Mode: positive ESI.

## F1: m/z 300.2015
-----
89.060 (100) [C4H9O2+];
133.086 (15) [C6H13O3+];
285.073 (12);
84.960 (9);
157.076 (6);
228.089 (5);
56.965 (4);
87.044 (4);
297.361 (4);
260.108 (4)
-----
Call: [M+NH4]+ of C12H26O7; best candidate, uncertain: Hexaethylene glycol, OCCOCCOCCOCCOCCOCCO. A better scan would help confirm this. Estimated probability 0.51. CE 40.
Chance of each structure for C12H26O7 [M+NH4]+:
- 0.51 Hexaethylene glycol, OCCOCCOCCOCCOCCOCCO
- 0.49 something else

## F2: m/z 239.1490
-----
89.060 (100) [C4H9O2+];
85.029 (7) [C4H5O2+];
179.070 (7);
193.086 (6);
198.025 (4);
165.054 (3);
87.044 (3);
119.085 (3);
91.054 (3);
84.960 (3)
-----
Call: Tentatively pentaethylene glycol, OCCOCCOCCOCCOCCO or a related isomer (C10H22O6, [M+H]+). Class: Organooxygen compounds. Estimated probability 0.57. CE 40.
Chance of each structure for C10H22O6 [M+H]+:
- 0.43 pentaethylene glycol, OCCOCCOCCOCCOCCO
- 0.57 something else

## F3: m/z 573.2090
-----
351.171 (100) [C21H23N2O3+];
527.203 (70) [C27H31N2O9+];
366.119 (53) [C17H20NO8+];
397.176 (51) [C22H25N2O5+];
509.191 (44) [C27H29N2O8+];
348.108 (20) [C17H18NO7+];
190.086 (11) [C11H12NO2+];
86.096 (10) [C5H12N+];
573.206 (9) [C28H33N2O11+ precursor];
555.198 (7) [C28H31N2O10+]
-----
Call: Tentatively O=C(CN1C(=O)C(NC(CCc2ccccc2)C(=O)O)CCc2ccccc21)OC1OC(C(=O)O)C(O)C(O)C1O or a related isomer (C28H32N2O11, [M+H]+). Class: Carboxylic acids and derivatives. Estimated probability 0.58. CE 30.
Chance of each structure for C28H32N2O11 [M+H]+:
- 0.58 O=C(CN1C(=O)C(NC(CCc2ccccc2)C(=O)O)CCc2ccccc21)OC1OC(C(=O)O)C(O)C(O)C1O
- 0.04 O=C(O)CN1C(=O)C(NC(CCc2ccccc2)C(=O)OC2OC(C(=O)O)C(O)C(O)C2O)CCc2ccccc21 (in silico)
- 0.38 something else

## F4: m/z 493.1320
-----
317.100 (100) [C15H18NaO6+];
126.091 (6);
317.151 (5);
317.066 (3);
299.139 (3)
-----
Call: Tentative composition C21H26NaO12+. A better scan would help confirm this. Estimated probability 0.73. CE 30.

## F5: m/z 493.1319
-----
317.100 (100) [C15H18NaO6+];
317.150 (5);
317.066 (5) [C16H13O7+];
126.091 (4)
-----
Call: Tentative composition C21H26NaO12+. A better scan would help confirm this. Estimated probability 0.73. CE 30.

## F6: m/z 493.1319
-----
317.100 (100) [C15H18NaO6+];
126.092 (10);
317.066 (6) [C16H13O7+];
317.152 (5);
255.099 (4)
-----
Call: Ion C21H26NaO12+, likely [M+Na]+ of C21H26O12; structure open. Estimated probability 0.74. CE 30.

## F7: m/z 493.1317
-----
317.099 (100) [C15H18NaO6+];
126.091 (6);
317.151 (4);
255.100 (3);
299.138 (3)
-----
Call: Ion C21H26NaO12+, likely [M+Na]+ of C21H26O12; structure open. Estimated probability 0.74. CE 30.

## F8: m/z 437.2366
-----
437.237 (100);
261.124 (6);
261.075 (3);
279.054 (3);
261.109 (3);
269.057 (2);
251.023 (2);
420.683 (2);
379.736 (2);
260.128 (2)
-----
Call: Composition C18H38NaO10+; not identified further. This ion alone may not settle the call. CE 30.

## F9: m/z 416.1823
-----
341.150 (100) [C19H21N2O4+];
295.144 (59) [C18H19N2O2+];
416.181 (37) [C21H26N3O6+ precursor];
313.155 (30) [C18H21N2O3+];
208.060 (28) [C10H10NO4+];
89.060 (17);
148.112 (15) [C10H14N+];
244.097 (13) [C14H14NO3+];
162.055 (11) [C9H8NO2+];
371.160 (9) [C20H23N2O5+]
-----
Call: Tentative composition C21H26N3O6+. A better scan would help confirm this. Estimated probability 0.80. CE 30.

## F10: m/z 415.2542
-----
89.060 (100) [C4H9O2+ (*CCOCCO)];
133.086 (38) [C6H13O3+ (*CCOCCOCCO)];
355.038 (11);
178.228 (10);
239.108 (9);
331.050 (7);
80.948 (7);
399.860 (7);
311.232 (7);
375.706 (7)
-----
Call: [M+H]+ of C18H38O10, probably Nonaethylene glycol, OCCOCCOCCOCCOCCOCCOCCOCCOCCO. Estimated probability 0.83. CE 30.
Chance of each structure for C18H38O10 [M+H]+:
- 0.83 Nonaethylene glycol, OCCOCCOCCOCCOCCOCCOCCOCCOCCO
- 0.05 COCOCOCCCOCOCCCOCOCCCOCCOCCO
- 0.04 OCCOCCOCCOCC(COCCO)COCCOCCOCCO
- 0.08 something else

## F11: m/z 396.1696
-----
125.096 (100) [C8H13O+];
203.111 (63) [C10H19O2S+];
115.058 (44) [C6H11S+];
97.102 (36) [C7H13+];
143.107 (27) [C8H15O2+];
301.129 (14) [C14H21O7+];
141.018 (14) [C6H5O4+];
85.029 (14) [C4H5O2+];
220.097 (13);
123.080 (12) [C8H11O+]
-----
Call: Tentative composition C16H30NO8S+. Estimated probability 0.53. CE 30.

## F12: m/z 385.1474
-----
209.115 (100) [C10H18NaO3+];
209.081 (15) [C11H13O4+];
191.070 (13) [C11H11O3+];
209.027 (13) [C4H10NaO8+];
264.159 (9);
199.020 (8);
81.034 (7) [C5H5O+];
95.049 (7) [C6H7O+];
191.118 (7);
85.028 (6) [C4H5O2+]
-----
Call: Ion C16H26NaO9+, likely [M+Na]+ of C16H26O9; structure open. Estimated probability 0.80. CE 30.

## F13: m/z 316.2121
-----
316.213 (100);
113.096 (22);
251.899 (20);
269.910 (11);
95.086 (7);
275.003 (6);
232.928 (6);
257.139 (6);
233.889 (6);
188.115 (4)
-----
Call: A weak lead: CAR 9:1;O, C16H29NO5, [M+H]+. CE 20.

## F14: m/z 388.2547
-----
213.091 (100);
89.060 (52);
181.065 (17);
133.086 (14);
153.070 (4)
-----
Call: Composition C16H38NO9+; not identified further. CE 40.

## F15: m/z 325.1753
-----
182.081 (100) [C9H12NO3+];
164.070 (9) [C9H10NO2+];
325.178 (8) [C16H25N2O5+ precursor];
126.091 (4);
183.085 (3)
-----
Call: Composition C16H25N2O5+; not identified further. A better scan would help confirm this. Estimated probability 0.94. CE 10.

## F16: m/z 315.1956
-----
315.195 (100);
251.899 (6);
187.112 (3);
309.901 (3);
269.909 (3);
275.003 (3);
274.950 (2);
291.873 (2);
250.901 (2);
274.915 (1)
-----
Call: Tentative composition C20H27O3+. CE 10.

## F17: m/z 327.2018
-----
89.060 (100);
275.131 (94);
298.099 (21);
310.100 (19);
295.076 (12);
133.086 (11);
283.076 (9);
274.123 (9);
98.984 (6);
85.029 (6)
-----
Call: [M+H]+ of C14H30O8: heptaethylene glycol, OCCOCCOCCOCCOCCOCCOCCO, or an isomer much like it. Some main peaks are unassigned, so the spectrum may be mixed. CE 40.

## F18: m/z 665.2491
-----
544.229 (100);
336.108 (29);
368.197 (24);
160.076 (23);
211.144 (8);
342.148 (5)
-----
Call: Formula candidates: C30H41N4O11S+ (score 0.14, explains 97%). CE 20.

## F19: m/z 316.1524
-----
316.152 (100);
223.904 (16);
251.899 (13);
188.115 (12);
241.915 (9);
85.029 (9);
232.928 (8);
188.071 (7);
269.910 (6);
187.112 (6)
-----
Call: By mass alone: 85.029 C4H5O2+. CE 30.

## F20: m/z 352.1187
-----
352.120 (100) [C15H23NNaO5S+ precursor];
148.004 (70);
114.066 (18);
261.102 (9);
168.102 (6) [C9H14NO2+];
329.324 (4);
159.102 (4) [C8H15O3+];
334.110 (3) [C15H21NNaO4S+];
226.120 (3) [C13H17NNaO+];
176.070 (2)
-----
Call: Tentative composition C15H23NNaO5S+. Estimated probability 0.70. CE 20.
Chance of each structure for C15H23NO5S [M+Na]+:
- 0.11 CC(C(=O)NCCS(=O)(=O)O)c1ccc(C(O)C(C)C)cc1 (in silico)
- 0.89 something else

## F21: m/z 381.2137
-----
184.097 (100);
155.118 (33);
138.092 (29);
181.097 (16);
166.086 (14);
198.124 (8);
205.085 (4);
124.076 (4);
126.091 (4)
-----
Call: Formula candidates: C18H29N4O5+ (score 0.77, explains 95%). The first would be C18H28N4O5 as [M+H]+. Assuming C18H29N4O5+: peaks explained: 205.085 C12H13O3+, 198.124 C9H16N3O2+, 184.097 C9H14NO3+, 181.097 C9H13N2O2+, 166.086 C9H12NO2+, 155.118 C8H15N2O+, 138.092 C8H12NO+. CE 30.

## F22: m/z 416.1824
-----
341.150 (100) [C19H21N2O4+];
416.181 (92) [C21H26N3O6+ precursor];
208.061 (35) [C10H10NO4+];
295.144 (23) [C18H19N2O2+];
313.155 (20) [C18H21N2O3+];
148.112 (19) [C10H14N+];
371.160 (8) [C20H23N2O5+];
133.086 (7);
89.060 (7);
355.165 (7) [C20H23N2O4+]
-----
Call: Tentative composition C21H26N3O6+. A better scan would help confirm this. Estimated probability 0.80. CE 25.

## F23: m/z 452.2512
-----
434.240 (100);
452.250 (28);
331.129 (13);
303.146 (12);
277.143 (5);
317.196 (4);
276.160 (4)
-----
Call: Neutral losses: H2O to 434.240. CE 15.

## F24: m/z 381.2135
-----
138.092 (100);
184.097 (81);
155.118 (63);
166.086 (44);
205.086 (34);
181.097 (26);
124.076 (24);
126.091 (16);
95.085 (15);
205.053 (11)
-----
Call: Formula candidates: C18H29N4O5+ (score 0.71, explains 91%). The first would be C18H28N4O5 as [M+H]+. Assuming C18H29N4O5+: fragment formulas: 205.086 C12H13O3+, 184.097 C9H14NO3+, 181.097 C9H13N2O2+, 166.086 C9H12NO2+, 155.118 C8H15N2O+, 138.092 C8H12NO+, 126.091 C7H12NO+, 124.076 C7H10NO+, 95.085 C7H11+. CE 40.

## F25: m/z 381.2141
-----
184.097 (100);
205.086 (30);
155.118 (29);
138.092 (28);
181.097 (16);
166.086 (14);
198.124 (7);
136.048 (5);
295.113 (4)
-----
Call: By mass alone: 155.118 C8H15N2O+, 138.092 C8H12NO+. Formula candidates: C18H29N4O5+ (score 0.35, explains 91%). CE 30.

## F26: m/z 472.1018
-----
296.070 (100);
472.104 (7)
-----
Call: Neutral losses: C6H8O6 to 296.070. Formula candidates: C18H22N3O10S+ (score 0.11, explains 70%). CE 10.

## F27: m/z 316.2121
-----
113.096 (100) [C7H13O+];
95.086 (56) [C7H11+];
316.214 (28) [C16H30NO5+ precursor];
188.115 (14);
275.003 (12);
149.133 (11) [C11H17+];
85.029 (9) [C4H5O2+];
187.112 (8) [C13H15O+];
60.081 (7) [C3H10N+];
144.102 (6) [C7H14NO2+]
-----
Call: Tentative composition C16H30NO5+. Estimated probability 0.75. CE 30.

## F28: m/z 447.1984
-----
447.200 (100) [C19H31N2O10+ precursor];
429.187 (37) [C19H29N2O9+];
271.155 (8) [C14H23O5+];
253.155 (6) [C13H21N2O3+];
430.172 (5) [C19H28NO10+];
401.113 (5);
85.101 (4) [C6H13+];
288.072 (4) [C11H14NO8+];
271.094 (4);
412.163 (3)
-----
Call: Composition C19H31N2O10+; not identified further. Class: Carboxylic acids and derivatives. A better scan would help confirm this. Estimated probability 0.97. CE 10.

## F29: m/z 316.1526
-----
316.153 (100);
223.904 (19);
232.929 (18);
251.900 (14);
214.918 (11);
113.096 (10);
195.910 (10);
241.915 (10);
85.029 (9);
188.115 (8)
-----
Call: By mass alone: 113.096 C7H13O+, 85.029 C4H5O2+. CE 30.

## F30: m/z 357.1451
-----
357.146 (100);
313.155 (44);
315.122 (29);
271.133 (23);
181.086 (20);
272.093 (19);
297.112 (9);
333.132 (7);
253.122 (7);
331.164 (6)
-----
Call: Neutral losses: CO2 to 313.155. Formula candidates: C19H21N2O5+ (score 0.70, explains 55%). The first would be C19H20N2O5 as [M+H]+. Assuming C19H21N2O5+: assigned ions: 315.122 C18H19O5+, 313.155 C18H21N2O3+, 297.112 C18H17O4+, 272.093 C15H14NO4+, 271.133 C17H19O3+, 253.122 C17H17O2+, 181.086 C10H13O3+. CE 10.

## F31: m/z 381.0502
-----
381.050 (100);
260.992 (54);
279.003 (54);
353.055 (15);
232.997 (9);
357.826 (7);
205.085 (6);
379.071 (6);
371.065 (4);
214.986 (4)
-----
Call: Reads as inorganic or metal-containing ion. A better scan would help confirm this. Estimated probability 0.76. CE 10.

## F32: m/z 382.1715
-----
171.102 (100) [C9H15O3+];
189.112 (82) [C9H17O4+];
382.173 (14) [C15H28NO10+ precursor];
206.139 (12) [C9H20NO4+];
143.107 (9) [C8H15O2+];
207.099 (5);
328.746 (4);
342.008 (4);
193.012 (4);
275.083 (4)
-----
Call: Ion C15H28NO10+, likely [M+NH4]+ of C15H24O10; structure open. A better scan would help confirm this. Estimated probability 0.91. CE 10.

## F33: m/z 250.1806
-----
58.065 (100) [C3H8N+];
126.022 (25);
120.081 (24) [C8H10N+];
227.926 (8);
226.927 (7);
245.070 (7);
132.044 (6) [C8H6NO+];
97.101 (6) [C7H13+];
235.087 (5);
204.102 (5)
-----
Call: Ion C15H24NO2+, likely [M+H]+ of C15H23NO2; structure open. Estimated probability 0.76. CE 30.

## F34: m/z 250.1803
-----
58.065 (100) [C3H8N+];
198.923 (6);
189.971 (5);
207.982 (5);
224.927 (5);
84.960 (5);
166.122 (4) [C10H16NO+];
208.955 (4);
227.926 (4);
226.928 (4)
-----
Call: Ion C15H24NO2+, likely [M+H]+ of C15H23NO2; structure open. Estimated probability 0.81. CE 30.
Chance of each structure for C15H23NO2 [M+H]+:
- 0.43 N,O-Desmethyltramadol, CN(C)CC1CCCCC1(O)c1cccc(O)c1
- 0.03 COc1cccc(C2(O)CCCC2CN(C)C)c1
- 0.54 something else

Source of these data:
Species named by the depositors: Homo sapiens
Project: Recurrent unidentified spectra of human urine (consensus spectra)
